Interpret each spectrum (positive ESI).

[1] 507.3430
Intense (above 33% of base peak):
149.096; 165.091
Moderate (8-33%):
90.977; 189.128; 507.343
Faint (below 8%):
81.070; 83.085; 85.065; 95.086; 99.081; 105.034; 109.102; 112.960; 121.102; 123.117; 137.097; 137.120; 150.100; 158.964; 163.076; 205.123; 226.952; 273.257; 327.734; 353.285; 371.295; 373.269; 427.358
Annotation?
Low-mass fragments fit 149.096 C10H13O+, 99.081 C6H11O+, 81.070 C6H9+. Formula candidates: C28H47N2O6+, score 0.44. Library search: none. Retention 6.5 min.

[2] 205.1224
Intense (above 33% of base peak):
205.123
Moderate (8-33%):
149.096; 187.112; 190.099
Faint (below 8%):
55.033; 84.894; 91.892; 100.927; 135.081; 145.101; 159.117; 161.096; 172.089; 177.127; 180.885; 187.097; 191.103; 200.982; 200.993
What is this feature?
Ion C13H17O2+, likely [M+H]+ of C13H16O2; structure open. Estimated probability 0.81. Retention 6.1 min.
Peaks: 205.123: precursor | 190.099: C12H14O2+• | 187.112: C13H15O+ (H2O lost) | 177.127: C12H17O+ (CO lost) | 172.089: C12H12O+• | 161.096: C11H13O+ (C2H4O lost) | 159.117: C12H15+ (CH2O2 lost) | 149.096: C10H13O+ (C3H4O lost) | 145.101: C11H13+ (C2H4O2 lost) | 135.081: C9H11O+ (C4H6O lost)
Candidates for C13H16O2 [M+H]+, with the chance of each: 2,5,7,8-tetramethyl-2H-chromen-6-ol, Cc1c(C)c2c(c(C)c1O)C=CC(C)O2: 29% | 8-hydroxy-3,5,7-trimethyl-3,4-dihydro-2H-naphthalen-1-one, Cc1cc(C)c2c(c1O)C(=O)CC(C)C2: 4% | not listed: 67%

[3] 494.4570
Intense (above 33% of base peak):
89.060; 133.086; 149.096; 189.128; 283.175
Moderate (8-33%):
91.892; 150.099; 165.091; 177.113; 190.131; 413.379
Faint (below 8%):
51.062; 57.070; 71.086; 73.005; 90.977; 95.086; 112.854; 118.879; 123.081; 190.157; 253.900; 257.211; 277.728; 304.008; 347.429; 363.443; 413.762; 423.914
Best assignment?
Ion C31H60NO3+, likely [M+NH4]+ of C31H56O3; structure open. Estimated probability 0.86. Retention 6.6 min.
Peaks: 413.379: C29H49O+ (C2H11NO2 lost) | 257.211: C15H29O3+ | 189.128: C13H17O+ | 165.091: C10H13O2+ | 149.096: C10H13O+ | 123.081: C8H11O+ | 95.086: C7H11+ | 71.086: C5H11+ | 57.070: C4H9+

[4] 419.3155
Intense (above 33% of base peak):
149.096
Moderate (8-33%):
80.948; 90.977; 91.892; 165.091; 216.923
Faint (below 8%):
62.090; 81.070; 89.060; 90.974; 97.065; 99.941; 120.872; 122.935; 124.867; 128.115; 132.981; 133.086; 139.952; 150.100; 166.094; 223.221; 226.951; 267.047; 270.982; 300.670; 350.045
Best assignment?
Ion formula probably C26H43O4+. Estimated probability 0.87. Retention 6.4 min.
Peaks: 165.091: C10H13O2+ | 149.096: C10H13O+ | 97.065: C6H9O+ | 81.070: C6H9+
Candidates for C26H42O4 [M+H]+, with the chance of each: Maxacalcitol, C=C1C(=CC=C2CCCC3(C)C2CCC3C(C)OCCC(C)(C)O)CC(O)CC1O: 23% | not listed: 77%

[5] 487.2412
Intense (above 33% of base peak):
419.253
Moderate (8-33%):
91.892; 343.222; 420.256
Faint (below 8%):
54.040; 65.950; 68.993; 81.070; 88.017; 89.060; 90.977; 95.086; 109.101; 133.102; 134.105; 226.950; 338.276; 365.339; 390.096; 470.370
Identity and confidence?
Low-mass fragments fit 133.102 C10H13+. Formula candidates: C30H35N2O2S+, score 0.17. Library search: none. Retention 6.2 min.

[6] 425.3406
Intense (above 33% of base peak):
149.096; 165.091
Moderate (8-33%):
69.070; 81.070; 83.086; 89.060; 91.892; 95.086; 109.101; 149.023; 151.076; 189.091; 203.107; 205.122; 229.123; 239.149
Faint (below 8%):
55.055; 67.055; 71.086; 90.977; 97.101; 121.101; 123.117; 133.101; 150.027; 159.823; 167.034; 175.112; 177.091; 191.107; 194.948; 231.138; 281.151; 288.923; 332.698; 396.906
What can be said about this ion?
Ion formula probably C29H45O2+. This ion alone may not settle the call. Estimated probability 0.81. Retention 6.5 min.
Peaks: 231.138: C15H19O2+ | 229.123: C15H17O2+ | 205.122: C13H17O2+ | 203.107: C13H15O2+ | 191.107: C12H15O2+ | 189.091: C12H13O2+ | 177.091: C11H13O2+ | 175.112: C12H15O+ | 165.091: C10H13O2+ | 151.076: C9H11O2+ | 149.096: C10H13O+ | 133.101: C10H13+ | 123.117: C9H15+ | 121.101: C9H13+ | 109.101: C8H13+ | 97.101: C7H13+ | 95.086: C7H11+ | 83.086: C6H11+ | 81.070: C6H9+ | 71.086: C5H11+ | 69.070: C5H9+ | 67.055: C5H7+ | 55.055: C4H7+

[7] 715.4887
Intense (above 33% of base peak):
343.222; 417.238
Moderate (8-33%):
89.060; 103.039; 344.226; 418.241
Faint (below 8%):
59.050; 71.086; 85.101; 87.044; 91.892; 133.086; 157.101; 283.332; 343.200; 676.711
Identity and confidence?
Low-mass fragments fit 103.039 C4H7O3+, 89.060 C4H9O2+. Formula: undetermined. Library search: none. Retention 6.1 min.

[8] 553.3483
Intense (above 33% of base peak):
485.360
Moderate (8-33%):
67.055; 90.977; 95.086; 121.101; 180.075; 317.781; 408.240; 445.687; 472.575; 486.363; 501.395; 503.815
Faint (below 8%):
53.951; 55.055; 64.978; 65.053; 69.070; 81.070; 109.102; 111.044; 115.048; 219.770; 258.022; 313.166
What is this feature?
Ion formula probably C29H49N2O8+. Estimated probability 0.58. Retention 6.4 min.
Peaks: 313.166: C16H25O6+ | 121.101: C9H13+ | 111.044: C6H7O2+ | 109.102: C8H13+ | 95.086: C7H11+ | 81.070: C6H9+ | 69.070: C5H9+ | 67.055: C5H7+ | 55.055: C4H7+

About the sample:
Species: Homo sapiens
MS platform: Q Exactive
Study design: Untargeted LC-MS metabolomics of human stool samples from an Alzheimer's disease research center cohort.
Material: stool
Title: U19 Stanford ADRC Samples
